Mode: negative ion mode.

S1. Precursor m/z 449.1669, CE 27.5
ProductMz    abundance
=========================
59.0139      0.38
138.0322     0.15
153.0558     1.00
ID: Tentative composition C19H29O12-.
Fragment ions: 59.0139: C2H3O2-; 138.0322: C7H6O3-•; 153.0558: C8H9O3-
Ranked candidates for C17H26O10 [M+CH3COO]-: OCCc1ccc(OC(CO)CO)c(OC2OC(CO)C(O)C(O)C2O)c1 0.20; other 0.80

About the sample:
Species named by the depositors: Cycas revoluta
Acquired on: Q Exactive
Study: Reference metabolome of Cycas revoluta, several tissues, redundant spectra removed
